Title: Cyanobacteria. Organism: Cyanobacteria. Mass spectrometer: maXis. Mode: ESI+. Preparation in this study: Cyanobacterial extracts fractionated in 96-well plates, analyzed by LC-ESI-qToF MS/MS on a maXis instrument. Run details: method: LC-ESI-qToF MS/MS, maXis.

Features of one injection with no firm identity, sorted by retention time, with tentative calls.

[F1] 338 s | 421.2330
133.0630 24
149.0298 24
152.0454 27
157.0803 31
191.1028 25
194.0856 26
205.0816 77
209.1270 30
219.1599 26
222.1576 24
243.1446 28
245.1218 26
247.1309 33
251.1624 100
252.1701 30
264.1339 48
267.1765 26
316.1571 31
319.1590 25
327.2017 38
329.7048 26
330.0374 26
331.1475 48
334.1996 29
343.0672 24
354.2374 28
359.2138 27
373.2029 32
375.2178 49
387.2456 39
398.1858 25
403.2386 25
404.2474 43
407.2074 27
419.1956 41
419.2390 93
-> Tentative composition C18H39NaO7P+. A better scan would help confirm this.

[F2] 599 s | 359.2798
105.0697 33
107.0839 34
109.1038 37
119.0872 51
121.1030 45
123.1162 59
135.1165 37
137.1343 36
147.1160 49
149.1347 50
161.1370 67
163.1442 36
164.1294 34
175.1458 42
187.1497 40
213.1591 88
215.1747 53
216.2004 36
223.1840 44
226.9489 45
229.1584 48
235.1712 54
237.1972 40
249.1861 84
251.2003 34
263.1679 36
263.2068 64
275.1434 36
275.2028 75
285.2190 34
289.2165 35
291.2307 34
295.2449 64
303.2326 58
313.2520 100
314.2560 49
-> Tentative composition C20H39O5+. This spectrum alone may not be enough to confirm it.

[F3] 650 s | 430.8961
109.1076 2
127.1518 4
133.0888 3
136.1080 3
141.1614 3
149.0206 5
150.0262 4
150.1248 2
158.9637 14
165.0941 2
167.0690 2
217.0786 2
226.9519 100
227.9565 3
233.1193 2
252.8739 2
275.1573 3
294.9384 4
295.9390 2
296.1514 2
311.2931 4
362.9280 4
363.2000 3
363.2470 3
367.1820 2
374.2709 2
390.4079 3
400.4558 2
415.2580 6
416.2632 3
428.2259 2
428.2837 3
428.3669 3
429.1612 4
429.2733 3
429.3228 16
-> Reads as inorganic or metal-containing ion. A better scan would help confirm this. Confidence 0.75.

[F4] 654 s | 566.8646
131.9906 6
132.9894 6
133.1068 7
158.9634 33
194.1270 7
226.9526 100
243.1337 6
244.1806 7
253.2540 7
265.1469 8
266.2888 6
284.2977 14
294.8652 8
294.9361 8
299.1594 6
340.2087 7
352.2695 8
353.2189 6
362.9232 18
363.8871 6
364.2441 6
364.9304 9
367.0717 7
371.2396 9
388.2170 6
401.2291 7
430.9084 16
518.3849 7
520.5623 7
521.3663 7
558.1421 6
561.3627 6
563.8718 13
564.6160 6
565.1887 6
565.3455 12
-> Reads as inorganic or metal-containing ion. A better scan would help confirm this. Confidence 0.59.

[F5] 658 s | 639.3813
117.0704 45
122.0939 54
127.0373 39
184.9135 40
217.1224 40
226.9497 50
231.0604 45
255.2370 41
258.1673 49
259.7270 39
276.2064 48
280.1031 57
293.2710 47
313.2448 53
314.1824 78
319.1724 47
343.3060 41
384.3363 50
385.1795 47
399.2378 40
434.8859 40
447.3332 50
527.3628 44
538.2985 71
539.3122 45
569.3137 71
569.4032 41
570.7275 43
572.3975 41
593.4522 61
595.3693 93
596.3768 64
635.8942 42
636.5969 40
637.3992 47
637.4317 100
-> Tentative composition C36H56NaO8+. A better scan would help confirm this.

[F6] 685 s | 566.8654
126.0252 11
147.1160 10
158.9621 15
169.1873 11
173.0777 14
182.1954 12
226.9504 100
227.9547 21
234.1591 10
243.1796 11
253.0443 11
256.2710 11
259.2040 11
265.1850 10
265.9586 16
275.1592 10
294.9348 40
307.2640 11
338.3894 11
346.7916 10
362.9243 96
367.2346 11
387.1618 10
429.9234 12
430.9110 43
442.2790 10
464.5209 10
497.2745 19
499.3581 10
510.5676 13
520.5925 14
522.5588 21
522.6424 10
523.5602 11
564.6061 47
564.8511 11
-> Reads as inorganic or metal-containing ion. A better scan would help confirm this. Confidence 0.52.

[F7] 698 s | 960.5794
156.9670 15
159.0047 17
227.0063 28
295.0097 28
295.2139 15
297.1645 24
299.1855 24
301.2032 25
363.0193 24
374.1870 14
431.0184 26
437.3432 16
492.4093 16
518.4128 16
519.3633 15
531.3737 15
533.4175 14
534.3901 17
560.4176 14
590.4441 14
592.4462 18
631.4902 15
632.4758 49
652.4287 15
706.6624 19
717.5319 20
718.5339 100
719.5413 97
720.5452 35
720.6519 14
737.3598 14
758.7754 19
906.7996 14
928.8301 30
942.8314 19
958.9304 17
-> Tentative composition C49H88NO13P2+. Another ion of the same compound would help confirm this. Confidence 0.55.
Peak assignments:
720.6519 C45H86NO5+
299.1855 C16H27O5+
159.0047 C2H8O6P+

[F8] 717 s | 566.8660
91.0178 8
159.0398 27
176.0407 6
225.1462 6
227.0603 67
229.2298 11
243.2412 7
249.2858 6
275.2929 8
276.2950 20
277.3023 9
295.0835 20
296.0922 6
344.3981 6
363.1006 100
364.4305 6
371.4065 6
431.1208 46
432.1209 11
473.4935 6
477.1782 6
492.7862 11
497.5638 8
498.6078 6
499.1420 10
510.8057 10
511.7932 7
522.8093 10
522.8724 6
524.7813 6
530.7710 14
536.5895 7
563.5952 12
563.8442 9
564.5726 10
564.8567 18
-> Reads as inorganic or metal-containing ion. A better scan would help confirm this. Confidence 0.50.

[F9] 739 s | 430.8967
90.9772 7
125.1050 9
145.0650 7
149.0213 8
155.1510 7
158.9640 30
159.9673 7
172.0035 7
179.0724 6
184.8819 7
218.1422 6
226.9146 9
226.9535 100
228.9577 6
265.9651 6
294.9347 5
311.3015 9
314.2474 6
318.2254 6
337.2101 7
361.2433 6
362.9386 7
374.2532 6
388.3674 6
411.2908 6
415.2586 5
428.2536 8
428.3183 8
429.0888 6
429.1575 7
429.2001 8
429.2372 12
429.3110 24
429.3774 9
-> Reads as inorganic or metal-containing ion. A better scan would help confirm this. Confidence 0.75.

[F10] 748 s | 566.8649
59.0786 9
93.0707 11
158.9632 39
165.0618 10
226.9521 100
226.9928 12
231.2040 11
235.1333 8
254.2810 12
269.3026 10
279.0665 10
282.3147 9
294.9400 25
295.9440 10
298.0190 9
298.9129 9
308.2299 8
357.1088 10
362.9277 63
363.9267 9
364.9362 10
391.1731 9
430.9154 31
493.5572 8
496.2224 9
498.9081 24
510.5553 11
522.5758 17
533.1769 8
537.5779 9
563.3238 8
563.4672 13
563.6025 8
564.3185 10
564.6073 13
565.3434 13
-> Reads as inorganic or metal-containing ion. A better scan would help confirm this. Confidence 0.68.
